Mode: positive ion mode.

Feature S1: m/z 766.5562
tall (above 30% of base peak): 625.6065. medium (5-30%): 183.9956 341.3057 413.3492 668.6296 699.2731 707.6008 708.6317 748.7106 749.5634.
Tentative composition C40H81NO10P+. Observed at 49.4 min.

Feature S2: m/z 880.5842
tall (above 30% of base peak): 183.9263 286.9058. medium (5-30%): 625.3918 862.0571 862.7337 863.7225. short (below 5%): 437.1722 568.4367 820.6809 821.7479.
Tentative composition C45H87NO13P+. Another ion of the same compound would help confirm this. Much of the strong signal is not assigned to this ion. Observed at 49.1 min.

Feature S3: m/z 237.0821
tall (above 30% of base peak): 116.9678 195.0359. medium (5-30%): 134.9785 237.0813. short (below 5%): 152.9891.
Likely calcium adduct ion: CaC8H21O3S+. (p = 0.93). Observed at 49.5 min.

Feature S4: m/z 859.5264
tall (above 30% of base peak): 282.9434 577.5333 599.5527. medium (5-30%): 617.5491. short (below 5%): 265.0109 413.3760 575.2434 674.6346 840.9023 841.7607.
Tentative composition C43H81NaO13P+. Another ion of the same compound would help confirm this. Observed at 49.5 min.

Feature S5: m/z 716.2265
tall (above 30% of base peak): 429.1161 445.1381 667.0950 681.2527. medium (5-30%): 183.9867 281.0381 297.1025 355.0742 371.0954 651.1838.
Reads as siloxane background ion. This scan alone may not settle the call. (p = 0.93). Observed at 49.5 min.

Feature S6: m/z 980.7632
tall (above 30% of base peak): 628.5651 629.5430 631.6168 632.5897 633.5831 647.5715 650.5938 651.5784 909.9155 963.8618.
Tentative composition C57H104NO11+. Likely class: Glycerolipids. The selected precursor is its M+2 isotope peak. (p = 0.68). Observed at 49.4 min.

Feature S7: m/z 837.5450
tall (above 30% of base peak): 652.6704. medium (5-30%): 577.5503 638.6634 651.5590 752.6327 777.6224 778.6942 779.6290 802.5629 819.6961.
Tentative composition C43H82O13P+. Another ion of the same compound would help confirm this. Much of the strong signal is not assigned to this ion. Observed at 49.3 min.

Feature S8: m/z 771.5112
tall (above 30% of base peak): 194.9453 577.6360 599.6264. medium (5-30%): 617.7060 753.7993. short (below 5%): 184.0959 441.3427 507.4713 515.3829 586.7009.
Tentative composition C42H76O10P+. This scan alone may not settle the call. Much of the strong signal is not assigned to this ion. Observed at 49.6 min.

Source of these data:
Organism: Homo sapiens
Mass spectrometer: LTQ Orbitrap Velos
Material: Calu-3 2B4 cells
Treatment: mock infection
Time: 3 hours
Method: lipidomics, positive mode
Dataset: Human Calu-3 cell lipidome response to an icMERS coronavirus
